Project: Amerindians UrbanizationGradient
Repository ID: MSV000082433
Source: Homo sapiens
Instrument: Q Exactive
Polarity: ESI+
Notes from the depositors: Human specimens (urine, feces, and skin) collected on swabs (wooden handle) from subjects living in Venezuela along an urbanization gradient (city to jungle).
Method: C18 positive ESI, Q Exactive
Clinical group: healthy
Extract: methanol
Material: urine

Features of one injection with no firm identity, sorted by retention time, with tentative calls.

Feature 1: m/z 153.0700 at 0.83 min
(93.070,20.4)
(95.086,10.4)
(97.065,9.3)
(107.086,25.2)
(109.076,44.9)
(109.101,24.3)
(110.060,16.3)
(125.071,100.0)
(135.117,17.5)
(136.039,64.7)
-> No formula scored well. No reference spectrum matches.

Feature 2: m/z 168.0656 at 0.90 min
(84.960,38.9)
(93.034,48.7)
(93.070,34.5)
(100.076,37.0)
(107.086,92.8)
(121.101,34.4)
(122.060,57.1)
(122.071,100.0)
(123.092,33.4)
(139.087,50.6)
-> Likely formula C8H9NO3 ([M+H]+, ion C8H10NO3+).

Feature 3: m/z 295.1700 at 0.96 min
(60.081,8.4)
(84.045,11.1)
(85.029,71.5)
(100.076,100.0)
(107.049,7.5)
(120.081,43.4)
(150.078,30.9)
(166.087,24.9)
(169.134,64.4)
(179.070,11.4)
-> Small ions: 150.078 C6H8N5+, 120.081 C8H10N+, 100.076 C5H10NO+, 85.029 C4H5O2+, 84.045 C4H6NO+, 60.081 C3H10N+. Commonly read as 120.081 (phenylalanine immonium), 85.029 (the acylcarnitine marker), though other structures fit. No formula scored well. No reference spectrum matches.

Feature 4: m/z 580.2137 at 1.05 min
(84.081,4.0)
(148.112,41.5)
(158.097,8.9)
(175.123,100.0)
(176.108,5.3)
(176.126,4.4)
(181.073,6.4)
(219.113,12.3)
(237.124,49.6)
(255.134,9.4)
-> Small ions: 158.097 C11H12N+, 148.112 C10H14N+. Tentative formulas, best first: C26H34N3O12+ (score 0.15, explains 94%). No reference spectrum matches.

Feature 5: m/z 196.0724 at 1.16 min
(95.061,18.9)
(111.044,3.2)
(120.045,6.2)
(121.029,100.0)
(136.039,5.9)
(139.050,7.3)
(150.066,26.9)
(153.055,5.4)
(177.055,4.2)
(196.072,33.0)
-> Likely formula C8H9N3O3 ([M+H]+, ion C8H10N3O3+).
Assigned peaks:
- 95.061 C5H7N2+
- 120.045 C7H6NO+ loss of CH4N2O2
- 121.029 C7H5O2+ loss of CH5N3O
- 136.039 C7H6NO2+ loss of CH4N2O
- 139.050 C6H7N2O2+ loss of C2H3NO
- 150.066 C7H8N3O+ loss of CH2O2
- 196.072 C8H10N3O3+ (precursor)

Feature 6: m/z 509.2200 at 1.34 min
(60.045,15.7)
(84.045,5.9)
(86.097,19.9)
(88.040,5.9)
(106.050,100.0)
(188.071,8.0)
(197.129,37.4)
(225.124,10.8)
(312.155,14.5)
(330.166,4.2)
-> Small ions: 106.050 C3H8NO3+, 88.040 C3H6NO2+, 86.097 C5H12N+, 84.045 C4H6NO+, 60.045 C2H6NO+. Commonly read as 86.097 (leucine or isoleucine immonium), though other structures fit. No formula scored well. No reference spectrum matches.

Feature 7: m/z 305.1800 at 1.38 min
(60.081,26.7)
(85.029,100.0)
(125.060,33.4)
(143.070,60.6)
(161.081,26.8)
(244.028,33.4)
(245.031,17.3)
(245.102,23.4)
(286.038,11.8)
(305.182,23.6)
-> Small ions: 143.070 C7H11O3+, 85.029 C4H5O2+, 60.081 C3H10N+. Commonly read as 85.029 (the acylcarnitine marker), though other structures fit. No formula scored well. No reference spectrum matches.

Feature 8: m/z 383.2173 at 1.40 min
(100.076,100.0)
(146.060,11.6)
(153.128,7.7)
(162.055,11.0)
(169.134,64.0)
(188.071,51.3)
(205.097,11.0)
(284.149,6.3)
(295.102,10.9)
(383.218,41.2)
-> Ion formula probably C19H31N2O6+.
Assigned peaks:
- 100.076 C5H10NO+
- 146.060 C9H8NO+
- 153.128 C10H17O+
- 162.055 C9H8NO2+
- 169.134 C9H17N2O+
- 188.071 C11H10NO2+
- 205.097 C11H13N2O2+
- 284.149 C14H22NO5+ loss of C5H9NO
- 383.218 C19H31N2O6+ (precursor)

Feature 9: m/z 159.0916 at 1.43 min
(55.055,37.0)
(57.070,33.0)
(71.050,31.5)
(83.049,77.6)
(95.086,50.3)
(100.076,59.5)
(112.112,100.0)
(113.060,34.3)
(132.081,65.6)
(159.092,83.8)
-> The ion is C10H11N2+. This scan alone may not settle the call. Some main peaks are unassigned, so the spectrum may be mixed.

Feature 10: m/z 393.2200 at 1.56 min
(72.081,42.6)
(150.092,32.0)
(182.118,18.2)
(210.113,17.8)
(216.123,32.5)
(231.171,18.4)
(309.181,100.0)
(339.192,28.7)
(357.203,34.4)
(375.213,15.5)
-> Small ions: 150.092 C9H12NO+, 72.081 C4H10N+. No formula scored well. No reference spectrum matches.

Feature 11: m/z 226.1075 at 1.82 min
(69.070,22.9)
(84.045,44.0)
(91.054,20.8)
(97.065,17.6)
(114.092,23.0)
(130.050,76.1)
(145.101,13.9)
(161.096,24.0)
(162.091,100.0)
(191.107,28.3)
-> Ion formula probably C11H16NO4+.
Assigned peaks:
- 69.070 C5H9+
- 84.045 C4H6NO+
- 91.054 C7H7+
- 97.065 C6H9O+
- 114.092 C6H12NO+
- 130.050 C5H8NO3+ loss of C6H8O
- 162.091 C10H12NO+ loss of CH2O2 + H2O

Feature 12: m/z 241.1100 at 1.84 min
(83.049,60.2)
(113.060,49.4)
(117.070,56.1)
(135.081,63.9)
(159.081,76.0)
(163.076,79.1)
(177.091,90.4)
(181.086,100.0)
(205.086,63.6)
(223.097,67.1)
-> Small ions: 135.081 C9H11O+, 117.070 C9H9+, 83.049 C5H7O+. No formula scored well. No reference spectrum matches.

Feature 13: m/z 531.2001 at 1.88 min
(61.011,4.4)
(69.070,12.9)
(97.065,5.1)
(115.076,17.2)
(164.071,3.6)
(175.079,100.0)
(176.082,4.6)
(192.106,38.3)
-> Small ions: 115.076 C6H11O2+, 97.065 C6H9O+, 69.070 C5H9+. No formula scored well. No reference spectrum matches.

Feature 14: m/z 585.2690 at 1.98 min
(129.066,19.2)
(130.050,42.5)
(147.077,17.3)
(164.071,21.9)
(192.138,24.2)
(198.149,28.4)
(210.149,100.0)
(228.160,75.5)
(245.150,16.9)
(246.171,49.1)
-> Small ions: 147.077 C5H11N2O3+, 130.050 C5H8NO3+, 129.066 C5H9N2O2+. No formula scored well. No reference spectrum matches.

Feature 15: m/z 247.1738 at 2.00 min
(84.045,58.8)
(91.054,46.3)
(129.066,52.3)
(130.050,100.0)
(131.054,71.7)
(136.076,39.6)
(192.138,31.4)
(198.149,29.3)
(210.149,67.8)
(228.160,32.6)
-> Ion formula probably C12H24NO4+. The selected precursor is its M+1 isotope peak.

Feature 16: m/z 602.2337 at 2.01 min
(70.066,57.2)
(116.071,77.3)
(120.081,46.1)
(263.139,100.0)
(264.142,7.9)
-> Ion formula probably C29H36N3O11+.
Assigned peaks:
- 70.066 C4H8N+
- 116.071 C5H10NO2+
- 120.081 C8H10N+
- 263.139 C14H19N2O3+

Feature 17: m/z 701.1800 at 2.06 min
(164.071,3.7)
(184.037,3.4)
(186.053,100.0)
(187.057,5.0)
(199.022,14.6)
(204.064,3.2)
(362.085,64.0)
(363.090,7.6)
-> Ion formula probably C30H34N2NaO16+.
Assigned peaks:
- 186.053 C9H9NNaO2+
- 199.022 C6H8NaO6+
- 362.085 C15H17NNaO8+

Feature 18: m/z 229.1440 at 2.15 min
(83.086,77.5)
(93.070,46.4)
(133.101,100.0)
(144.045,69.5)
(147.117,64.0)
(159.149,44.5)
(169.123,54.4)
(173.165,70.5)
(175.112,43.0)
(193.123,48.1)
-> Mass differences fit 2 H2O to 193.123, 3 H2O to 175.112, C2H4O2 to 169.123, C6H10O4 to 83.086. Small ions: 169.123 C10H17O2+, 159.149 C8H19N2O+, 93.070 C7H9+, 83.086 C6H11+. No formula scored well. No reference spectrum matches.

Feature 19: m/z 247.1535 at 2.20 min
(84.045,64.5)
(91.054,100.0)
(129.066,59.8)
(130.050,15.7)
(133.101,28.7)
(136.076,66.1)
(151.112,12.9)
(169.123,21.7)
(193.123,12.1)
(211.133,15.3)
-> The ion is C12H23O5+. Some main peaks are unassigned, so the spectrum may be mixed.

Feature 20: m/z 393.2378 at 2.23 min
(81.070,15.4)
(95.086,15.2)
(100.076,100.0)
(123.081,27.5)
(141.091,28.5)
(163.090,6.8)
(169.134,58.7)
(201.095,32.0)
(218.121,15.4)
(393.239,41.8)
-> Small ions: 100.076 C5H10NO+, 95.086 C7H11+, 81.070 C6H9+. No formula scored well. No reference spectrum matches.

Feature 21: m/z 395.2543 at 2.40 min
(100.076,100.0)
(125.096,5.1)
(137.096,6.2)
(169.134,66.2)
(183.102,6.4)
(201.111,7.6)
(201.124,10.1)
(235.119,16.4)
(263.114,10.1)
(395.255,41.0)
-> Small ions: 137.096 C9H13O+, 125.096 C8H13O+, 100.076 C5H10NO+. No formula scored well. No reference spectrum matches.

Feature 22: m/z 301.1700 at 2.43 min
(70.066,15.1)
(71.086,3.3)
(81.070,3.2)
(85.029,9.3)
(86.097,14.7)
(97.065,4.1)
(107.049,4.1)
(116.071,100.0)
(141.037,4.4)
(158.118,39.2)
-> Small ions: 158.118 C8H16NO2+, 116.071 C5H10NO2+, 86.097 C5H12N+, 85.029 C4H5O2+, 70.066 C4H8N+. Commonly read as 70.066 (proline immonium), though other structures fit. No formula scored well. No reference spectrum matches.

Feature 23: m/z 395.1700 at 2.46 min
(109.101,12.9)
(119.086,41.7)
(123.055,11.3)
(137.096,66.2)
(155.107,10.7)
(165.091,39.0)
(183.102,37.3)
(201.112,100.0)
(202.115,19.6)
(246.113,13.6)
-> Small ions: 119.086 C9H11+, 109.101 C8H13+. No formula scored well. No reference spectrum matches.

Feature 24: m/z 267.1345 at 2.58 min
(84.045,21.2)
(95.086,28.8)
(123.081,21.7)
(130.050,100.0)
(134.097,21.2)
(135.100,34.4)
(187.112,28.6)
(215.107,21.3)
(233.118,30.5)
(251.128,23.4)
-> Ion formula probably C13H19N2O4+. This scan alone may not settle the call.
Assigned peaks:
- 84.045 C4H6NO+
- 95.086 C7H11+
- 123.081 C8H11O+
- 130.050 C5H8NO3+
- 134.097 C9H12N+
Chance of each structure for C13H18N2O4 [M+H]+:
- CC(=O)NC(CCCCn1cccc1C=O)C(=O)O (in silico), p=11%
- not listed, p=89%

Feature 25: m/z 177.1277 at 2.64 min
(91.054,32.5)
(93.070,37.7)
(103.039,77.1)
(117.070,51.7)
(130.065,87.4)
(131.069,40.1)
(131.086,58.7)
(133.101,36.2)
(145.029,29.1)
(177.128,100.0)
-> The ion is C12H17O+.
Assigned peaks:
- 91.054 C7H7+ loss of C5H10O
- 93.070 C7H9+ loss of C5H8O
- 117.070 C9H9+ loss of C3H8O
- 131.086 C10H11+ loss of C2H6O
- 133.101 C10H13+ loss of C2H4O
- 177.128 C12H17O+ (precursor)

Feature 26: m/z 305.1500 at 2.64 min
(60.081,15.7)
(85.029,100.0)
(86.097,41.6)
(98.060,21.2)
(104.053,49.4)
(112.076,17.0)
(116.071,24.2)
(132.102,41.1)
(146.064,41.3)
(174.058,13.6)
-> Likely formula C16H20N2O4 ([M+H]+, ion C16H21N2O4+). This scan alone may not settle the call.
Assigned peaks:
- 60.081 C3H10N+
- 85.029 C4H5O2+
- 86.097 C5H12N+
- 98.060 C5H8NO+
- 112.076 C6H10NO+
- 116.071 C5H10NO2+
- 132.102 C6H14NO2+

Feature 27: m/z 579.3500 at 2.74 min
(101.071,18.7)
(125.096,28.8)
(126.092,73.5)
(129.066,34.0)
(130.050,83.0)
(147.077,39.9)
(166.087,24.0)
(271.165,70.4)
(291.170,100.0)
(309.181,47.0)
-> Small ions: 147.077 C5H11N2O3+, 130.050 C5H8NO3+, 129.066 C5H9N2O2+, 126.092 C7H12NO+, 125.096 C8H13O+, 101.071 C4H9N2O+. Tentative formulas, best first: C28H47N6O7+ (score 0.12, explains 100%). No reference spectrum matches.

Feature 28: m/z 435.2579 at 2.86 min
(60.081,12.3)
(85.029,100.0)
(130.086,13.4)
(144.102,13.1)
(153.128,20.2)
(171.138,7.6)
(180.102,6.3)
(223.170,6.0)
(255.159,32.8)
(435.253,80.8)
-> Small ions: 153.128 C10H17O+, 130.086 C6H12NO2+, 85.029 C4H5O2+, 60.081 C3H10N+. Commonly read as 85.029 (the acylcarnitine marker), though other structures fit. No formula scored well. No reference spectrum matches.

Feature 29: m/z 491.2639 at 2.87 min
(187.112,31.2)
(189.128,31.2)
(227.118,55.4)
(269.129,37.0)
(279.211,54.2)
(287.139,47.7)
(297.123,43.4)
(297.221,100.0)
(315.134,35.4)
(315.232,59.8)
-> Ion formula probably C27H39O8+.
Assigned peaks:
- 187.112 C13H15O+
- 189.128 C13H17O+
- 279.211 C21H27+
- 297.221 C21H29O+
- 315.232 C21H31O2+

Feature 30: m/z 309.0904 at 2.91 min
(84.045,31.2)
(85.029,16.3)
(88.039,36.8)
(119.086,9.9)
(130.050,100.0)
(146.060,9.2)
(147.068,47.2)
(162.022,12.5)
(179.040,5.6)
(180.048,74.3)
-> Mass differences fit C5H7NO3 to 180.048. Tentative formulas, best first: C14H17N2O4S+ (score 0.73, explains 95%). Top candidate: [M+H]+ of C14H16N2O4S. Under C14H17N2O4S+: peaks explained: 180.048 C9H10NOS+, 162.022 C5H8NO3S+, 146.060 C9H8NO+, 130.050 C5H8NO3+, 119.086 C9H11+, 88.039 C3H6NO2+, 85.029 C4H5O2+, 84.045 C4H6NO+. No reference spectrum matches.

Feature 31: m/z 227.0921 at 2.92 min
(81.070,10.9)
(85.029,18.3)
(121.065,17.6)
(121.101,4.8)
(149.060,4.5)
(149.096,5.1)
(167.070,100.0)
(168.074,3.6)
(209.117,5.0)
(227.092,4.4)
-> Likely formula C11H14O5 ([M+H]+, ion C11H15O5+).
Assigned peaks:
- 81.070 C6H9+
- 85.029 C4H5O2+
- 121.065 C8H9O+
- 121.101 C9H13+
- 149.060 C9H9O2+ loss of C2H6O3
- 149.096 C10H13O+ loss of CH2O4
- 167.070 C9H11O3+ loss of C2H4O2
- 227.092 C11H15O5+ (precursor)

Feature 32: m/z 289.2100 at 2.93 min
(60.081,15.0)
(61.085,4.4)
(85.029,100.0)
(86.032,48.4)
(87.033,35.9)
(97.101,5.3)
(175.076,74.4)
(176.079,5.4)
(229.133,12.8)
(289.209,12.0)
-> Small ions: 85.029 C4H5O2+, 60.081 C3H10N+. Commonly read as 85.029 (the acylcarnitine marker), though other structures fit. No formula scored well. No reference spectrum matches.

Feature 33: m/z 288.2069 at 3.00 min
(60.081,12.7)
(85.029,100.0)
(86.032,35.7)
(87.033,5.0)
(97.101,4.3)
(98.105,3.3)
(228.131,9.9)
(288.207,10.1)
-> Small ions: 85.029 C4H5O2+, 60.081 C3H10N+. Commonly read as 85.029 (the acylcarnitine marker), though other structures fit. No formula scored well. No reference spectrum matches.

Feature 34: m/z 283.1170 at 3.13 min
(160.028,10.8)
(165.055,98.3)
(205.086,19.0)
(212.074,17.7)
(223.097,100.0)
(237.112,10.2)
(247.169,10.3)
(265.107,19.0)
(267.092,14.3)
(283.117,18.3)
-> Likely formula C14H18O6 ([M+H]+, ion C14H19O6+).
Assigned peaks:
- 165.055 C9H9O3+
- 205.086 C12H13O3+ loss of C2H6O3
- 223.097 C12H15O4+ loss of C2H4O2
- 237.112 C13H17O4+ loss of CH2O2
- 265.107 C14H17O5+ loss of H2O
- 283.117 C14H19O6+ (precursor)
Chance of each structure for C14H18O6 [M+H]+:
- 3-carboxy-4-methyl-5-(4-oxopentyl)-2-furanpropanoic acid, CC(=O)CCCc1oc(CCC(=O)O)c(C(=O)O)c1C, p=11%
- not listed, p=89%
